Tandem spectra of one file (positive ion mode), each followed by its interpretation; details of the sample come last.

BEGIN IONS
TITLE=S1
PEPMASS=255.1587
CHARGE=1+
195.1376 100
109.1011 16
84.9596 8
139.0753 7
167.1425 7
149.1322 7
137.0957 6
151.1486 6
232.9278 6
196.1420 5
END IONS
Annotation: C14H23O4+; most likely C14H22O4 as [M+H]+. No structure assigned. Retention 4.8 min.
Peak formulas, by exact mass: 109.1011 C8H13+ (loss of C6H10O4) | 137.0957 C9H13O+ (loss of C5H10O3) | 139.0753 C8H11O2+ (loss of C6H12O2) | 149.1322 C11H17+ (loss of C3H6O4) | 151.1486 C11H19+ (loss of C3H4O4) | 167.1425 C11H19O+ (loss of C3H4O3) | 195.1376 C12H19O2+ (loss of C2H4O2)

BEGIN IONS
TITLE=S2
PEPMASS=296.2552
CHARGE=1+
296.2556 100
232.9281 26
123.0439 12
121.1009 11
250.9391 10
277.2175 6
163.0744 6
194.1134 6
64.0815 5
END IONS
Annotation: Reads as inorganic or metal-containing ion. This scan alone may not settle the call. Retention 5.0 min.

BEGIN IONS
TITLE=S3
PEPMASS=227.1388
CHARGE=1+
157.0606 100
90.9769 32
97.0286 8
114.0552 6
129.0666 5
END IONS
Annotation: [M+H]+ of C11H18N2O3, probably pentobarbital, CCCC(C)C1(CC)C(=O)NC(=O)NC1=O. Retention 4.8 min.
Peak formulas, by exact mass: 97.0286 C5H5O2+ (loss of C6H14N2O) | 114.0552 C5H8NO2+ (loss of C6H11NO) | 129.0666 C5H9N2O2+ (loss of C6H10O) | 157.0606 C6H9N2O3+ (*C1(CC)C(=O)NC(=O)NC1=O)
Chance of each structure for C11H18N2O3 [M+H]+: pentobarbital, CCCC(C)C1(CC)C(=O)NC(=O)NC1=O 0.75 | 5-ethyl-5-pentan-3-yl-1,3-diazinane-2,4,6-trione, CCC(CC)C1(CC)C(=O)NC(=O)NC1=O 0.05 | not listed 0.20

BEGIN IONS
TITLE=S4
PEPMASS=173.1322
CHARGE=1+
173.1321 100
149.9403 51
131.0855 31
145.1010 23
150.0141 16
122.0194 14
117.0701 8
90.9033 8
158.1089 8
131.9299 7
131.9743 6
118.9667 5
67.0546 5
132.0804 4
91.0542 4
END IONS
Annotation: Ion formula C13H17+; adduct and structure open. Retention 5.2 min.

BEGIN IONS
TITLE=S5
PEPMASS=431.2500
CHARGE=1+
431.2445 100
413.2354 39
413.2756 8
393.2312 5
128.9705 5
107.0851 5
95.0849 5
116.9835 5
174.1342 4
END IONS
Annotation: By mass alone: 174.1342 C6H16N5O+, 107.0851 C8H11+, 95.0849 C7H11+. Formula: undetermined. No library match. Retention 5.1 min.

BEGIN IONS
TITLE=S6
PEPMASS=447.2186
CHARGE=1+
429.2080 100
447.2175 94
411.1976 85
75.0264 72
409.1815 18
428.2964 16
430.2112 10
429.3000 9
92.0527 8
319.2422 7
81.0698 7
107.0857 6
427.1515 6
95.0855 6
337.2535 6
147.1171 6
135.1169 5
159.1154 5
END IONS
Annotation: Precursor loses H2O to 429.2080, 2 H2O to 411.1976. Formula candidates: C25H35O5S+ 0.53. Under C25H35O5S+: assigned ions: 429.2080 C25H33O4S+, 411.1976 C25H31O3S+, 337.2535 C24H33O+, 319.2422 C24H31+, 147.1171 C11H15+, 135.1169 C10H15+, 107.0857 C8H11+, 95.0855 C7H11+, 81.0698 C6H9+, 75.0264 C3H7S+. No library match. Retention 5.1 min.

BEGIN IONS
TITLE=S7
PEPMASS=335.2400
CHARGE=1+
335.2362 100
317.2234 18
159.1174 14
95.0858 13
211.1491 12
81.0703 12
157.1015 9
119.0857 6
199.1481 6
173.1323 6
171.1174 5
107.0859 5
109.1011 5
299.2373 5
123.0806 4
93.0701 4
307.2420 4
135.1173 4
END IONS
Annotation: By mass alone: 173.1323 C13H17+, 159.1174 C12H15+, 135.1173 C10H15+, 123.0806 C8H11O+, 119.0857 C9H11+, 109.1011 C8H13+, 107.0859 C8H11+, 95.0858 C7H11+, 93.0701 C7H9+, 81.0703 C6H9+. Formula: undetermined. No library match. Retention 4.9 min.

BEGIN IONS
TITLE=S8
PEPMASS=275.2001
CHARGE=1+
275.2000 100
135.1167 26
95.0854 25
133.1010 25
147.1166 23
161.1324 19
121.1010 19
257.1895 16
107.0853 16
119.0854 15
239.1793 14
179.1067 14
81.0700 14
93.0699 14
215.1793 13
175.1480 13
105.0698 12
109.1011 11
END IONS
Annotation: Precursor loses H2O to 257.1895, 2 H2O to 239.1793, C2H4O2 to 215.1793. By mass alone: 161.1324 C12H17+, 147.1166 C11H15+, 135.1167 C10H15+, 133.1010 C10H13+, 121.1010 C9H13+, 119.0854 C9H11+, 109.1011 C8H13+, 107.0853 C8H11+, 105.0698 C8H9+, 95.0854 C7H11+, 93.0699 C7H9+, 81.0700 C6H9+. Formula: undetermined. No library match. Retention 5.1 min.

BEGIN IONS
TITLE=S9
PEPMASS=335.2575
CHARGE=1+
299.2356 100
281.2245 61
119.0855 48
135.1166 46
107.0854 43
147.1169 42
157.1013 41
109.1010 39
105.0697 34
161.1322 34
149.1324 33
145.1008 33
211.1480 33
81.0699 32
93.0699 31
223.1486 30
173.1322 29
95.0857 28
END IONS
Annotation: [M+H]+ of C21H34O3; a weak lead is 11-Keto-pregnanediol, CC(O)C1CCC2C3CCC4CC(O)CCC4(C)C3C(=O)CC12C or something close to it. Retention 4.9 min.
Peak formulas, by exact mass: 81.0699 C6H9+ | 93.0699 C7H9+ | 95.0857 C7H11+ | 105.0697 C8H9+ | 107.0854 C8H11+ | 109.1010 C8H13+ | 119.0855 C9H11+ | 135.1166 C10H15+ | 145.1008 C11H13+ (loss of C10H22O3) | 147.1169 C11H15+ (loss of C10H20O3) | 149.1324 C11H17+ (loss of C10H18O3) | 157.1013 C12H13+ (loss of C9H22O3) | 161.1322 C12H17+ (loss of C9H18O3) | 173.1322 C13H17+ (loss of C8H18O3) | 299.2356 C21H31O+ (loss of 2 H2O)
Chance of each structure for C21H34O3 [M+H]+: 11-Keto-pregnanediol, CC(O)C1CCC2C3CCC4CC(O)CCC4(C)C3C(=O)CC12C 0.11 | not listed 0.89

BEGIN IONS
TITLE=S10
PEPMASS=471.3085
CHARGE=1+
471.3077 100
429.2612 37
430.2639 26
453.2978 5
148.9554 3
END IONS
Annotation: Best ion formula, uncertain: C27H44NaO5+. This scan alone may not settle the call. Retention 4.9 min.
Peak formulas, by exact mass: 429.2612 C24H38NaO5+ (loss of C3H6) | 453.2978 C27H42NaO4+ (loss of H2O) | 471.3077 C27H44NaO5+ (precursor)

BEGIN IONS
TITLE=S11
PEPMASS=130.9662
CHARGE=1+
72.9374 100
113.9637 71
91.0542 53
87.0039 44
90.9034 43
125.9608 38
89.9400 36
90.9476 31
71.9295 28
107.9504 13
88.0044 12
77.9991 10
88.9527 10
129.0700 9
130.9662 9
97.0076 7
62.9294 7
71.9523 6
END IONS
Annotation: Reads as inorganic or metal-containing ion. Retention 5.1 min.

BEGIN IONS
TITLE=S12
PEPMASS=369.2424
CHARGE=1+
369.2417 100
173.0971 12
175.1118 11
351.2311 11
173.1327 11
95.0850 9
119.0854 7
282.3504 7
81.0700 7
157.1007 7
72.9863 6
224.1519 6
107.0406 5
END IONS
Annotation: Best ion formula, uncertain: C24H33O3+. Retention 4.8 min.
Peak formulas, by exact mass: 81.0700 C6H9+ | 95.0850 C7H11+ | 119.0854 C9H11+ | 157.1007 C12H13+ | 173.1327 C13H17+ (loss of C11H16O3) | 175.1118 C12H15O+ (loss of C12H18O2) | 351.2311 C24H31O2+ (loss of H2O) | 369.2417 C24H33O3+ (precursor)
Chance of each structure for C24H32O3 [M+H]+: COC1=CC2=CCC3C(CCC4(C)C3C3CC3C43CCC(=O)O3)C2(C)CC1 0.08 | CC(=O)C1=C2C=CC3C4(C)CCC(=O)C(C)(C)C4CCC3(C)C2(C)CC1=O 0.03 | not listed 0.89

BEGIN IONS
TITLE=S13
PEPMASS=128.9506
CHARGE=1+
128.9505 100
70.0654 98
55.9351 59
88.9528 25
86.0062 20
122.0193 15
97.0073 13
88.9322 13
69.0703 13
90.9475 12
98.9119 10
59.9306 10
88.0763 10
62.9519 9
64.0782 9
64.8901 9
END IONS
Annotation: Likely iron adduct ion: FeC2H3NO2+. This scan alone may not settle the call. Retention 4.9 min.

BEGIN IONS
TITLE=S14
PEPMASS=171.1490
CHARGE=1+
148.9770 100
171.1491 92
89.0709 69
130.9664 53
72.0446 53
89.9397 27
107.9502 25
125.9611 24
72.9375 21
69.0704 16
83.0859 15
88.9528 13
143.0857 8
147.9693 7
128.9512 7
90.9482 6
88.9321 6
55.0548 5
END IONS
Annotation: Best ion formula, uncertain: C9H19N2O+. Retention 4.9 min.

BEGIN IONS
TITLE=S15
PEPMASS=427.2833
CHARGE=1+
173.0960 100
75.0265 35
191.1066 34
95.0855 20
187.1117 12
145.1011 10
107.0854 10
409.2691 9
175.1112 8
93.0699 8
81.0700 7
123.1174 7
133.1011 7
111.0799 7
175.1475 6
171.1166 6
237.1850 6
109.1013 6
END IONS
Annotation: Best ion formula, uncertain: C27H39O4+. Retention 5.1 min.
Peak formulas, by exact mass: 81.0700 C6H9+ | 93.0699 C7H9+ | 95.0855 C7H11+ | 107.0854 C8H11+ | 109.1013 C8H13+ | 111.0799 C7H11O+ | 123.1174 C9H15+ | 133.1011 C10H13+ | 145.1011 C11H13+ | 171.1166 C13H15+ | 173.0960 C12H13O+ | 175.1112 C12H15O+ | 175.1475 C13H19+ | 187.1117 C13H15O+ | 191.1066 C12H15O2+ | 237.1850 C15H25O2+ (loss of C12H14O2)

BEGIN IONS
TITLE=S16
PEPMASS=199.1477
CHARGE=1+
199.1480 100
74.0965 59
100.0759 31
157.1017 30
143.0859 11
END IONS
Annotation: Ion formula C15H19+; adduct and structure open. This scan alone may not settle the call. Retention 5.2 min.

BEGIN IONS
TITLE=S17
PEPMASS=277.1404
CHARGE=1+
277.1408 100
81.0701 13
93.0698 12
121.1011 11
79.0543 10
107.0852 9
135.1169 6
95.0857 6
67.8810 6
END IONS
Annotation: C14H22NaO4+; most likely C14H22O4 as [M+Na]+. No structure assigned. This scan alone may not settle the call. Retention 4.8 min.
Peak formulas, by exact mass: 79.0543 C6H7+ (loss of C8H15NaO4) | 81.0701 C6H9+ (loss of C8H13NaO4) | 93.0698 C7H9+ (loss of C7H13NaO4) | 95.0857 C7H11+ (loss of C7H11NaO4) | 107.0852 C8H11+ (loss of C6H11NaO4) | 121.1011 C9H13+ (loss of C5H9NaO4) | 135.1169 C10H15+ (loss of C4H7NaO4) | 277.1408 C14H22NaO4+ (precursor)

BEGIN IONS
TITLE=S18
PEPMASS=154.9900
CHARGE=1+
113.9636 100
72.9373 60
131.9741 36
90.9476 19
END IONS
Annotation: Reads as inorganic or metal-containing ion. Retention 5.0 min.

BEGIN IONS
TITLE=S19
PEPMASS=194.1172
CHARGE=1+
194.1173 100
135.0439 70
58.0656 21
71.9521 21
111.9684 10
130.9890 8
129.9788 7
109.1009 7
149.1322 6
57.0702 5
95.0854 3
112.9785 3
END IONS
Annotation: C11H16NO2+; most likely C11H16NO2 as [M]+. No structure assigned. Retention 4.8 min.
Peak formulas, by exact mass: 57.0702 C4H9+ (loss of C7H7NO2) | 58.0656 C3H8N+ (loss of C8H8O2) | 95.0854 C7H11+ (loss of C4H5NO2) | 109.1009 C8H13+ (loss of C3H3NO2) | 135.0439 C8H7O2+ (loss of C3H9N) | 194.1173 C11H16NO2+ (precursor)
Chance of each structure for C11H16NO2 [M]+: (4-carboxyphenyl)methyl-trimethylazanium, C[N+](C)(C)Cc1ccc(C(=O)O)cc1 0.48 | (3-carboxyphenyl)methyl-trimethylazanium, C[N+](C)(C)Cc1cccc(C(=O)O)c1 0.03 | not listed 0.49

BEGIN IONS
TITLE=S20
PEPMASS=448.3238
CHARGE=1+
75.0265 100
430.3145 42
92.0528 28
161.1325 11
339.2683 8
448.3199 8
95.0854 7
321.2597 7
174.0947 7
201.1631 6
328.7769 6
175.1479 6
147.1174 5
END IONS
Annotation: Best ion formula, uncertain: C27H46NO2S+. Retention 5.3 min.
Peak formulas, by exact mass: 75.0265 C3H7S+ | 92.0528 C3H10NS+ | 95.0854 C7H11+ | 147.1174 C11H15+ | 161.1325 C12H17+ | 174.0947 C8H16NOS+ | 175.1479 C13H19+ | 201.1631 C15H21+ | 321.2597 C21H37S+ (loss of C6H9NO2) | 339.2683 C24H35O+ (loss of C3H11NOS) | 430.3145 C27H44NOS+ (loss of H2O) | 448.3199 C27H46NO2S+ (precursor)
Chance of each structure for C27H47NO3S [M+H-H2O]+: CSCCNC(=O)CCC(C)C1CCC2C3C(O)CC4CC(O)CCC4(C)C3CCC12C 0.41 | CSCCNC(=O)CCC(C)C1CCC2C3CCC4CC(O)CCC4(C)C3CC(O)C12C 0.05 | not listed 0.54

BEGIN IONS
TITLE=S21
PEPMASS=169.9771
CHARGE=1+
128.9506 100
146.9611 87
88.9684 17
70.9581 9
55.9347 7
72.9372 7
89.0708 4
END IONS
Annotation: Reads as inorganic or metal-containing ion. Retention 5.0 min.

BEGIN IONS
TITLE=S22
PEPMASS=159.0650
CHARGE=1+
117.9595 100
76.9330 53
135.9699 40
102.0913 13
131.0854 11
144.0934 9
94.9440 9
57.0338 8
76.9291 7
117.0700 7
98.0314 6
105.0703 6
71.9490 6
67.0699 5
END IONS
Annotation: Reads as inorganic or metal-containing ion. Retention 5.0 min.

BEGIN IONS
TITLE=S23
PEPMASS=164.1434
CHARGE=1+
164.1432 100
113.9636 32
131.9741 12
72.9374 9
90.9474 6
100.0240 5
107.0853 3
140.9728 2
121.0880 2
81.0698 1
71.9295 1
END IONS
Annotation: Ion formula C11H18N+; adduct and structure open. This scan alone may not settle the call. Retention 4.9 min.

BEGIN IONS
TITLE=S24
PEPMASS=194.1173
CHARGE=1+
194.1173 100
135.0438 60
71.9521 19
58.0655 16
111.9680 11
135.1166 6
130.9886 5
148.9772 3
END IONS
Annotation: C11H16NO2+; most likely C11H16NO2 as [M]+. No structure assigned. Retention 5.2 min.
Peak formulas, by exact mass: 58.0655 C3H8N+ (loss of C8H8O2) | 135.0438 C8H7O2+ (loss of C3H9N) | 135.1166 C10H15+ (loss of CHNO2) | 194.1173 C11H16NO2+ (precursor)
Chance of each structure for C11H16NO2 [M]+: (4-carboxyphenyl)methyl-trimethylazanium, C[N+](C)(C)Cc1ccc(C(=O)O)cc1 0.48 | (3-carboxyphenyl)methyl-trimethylazanium, C[N+](C)(C)Cc1cccc(C(=O)O)c1 0.03 | not listed 0.49

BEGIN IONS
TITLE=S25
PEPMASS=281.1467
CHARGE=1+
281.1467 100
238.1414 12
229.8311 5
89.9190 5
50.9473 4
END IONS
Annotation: C12H22N2NaO4+; most likely C12H22N2O4 as [M+Na]+. No structure assigned. Retention 5.0 min.

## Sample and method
Sample origin: Rattus
Acquired on: Q Exactive
Preparation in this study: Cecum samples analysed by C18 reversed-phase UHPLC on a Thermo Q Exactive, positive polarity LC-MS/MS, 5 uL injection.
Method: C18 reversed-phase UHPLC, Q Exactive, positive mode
Material: cecum
Title: SEED - Rat Cecum
MassIVE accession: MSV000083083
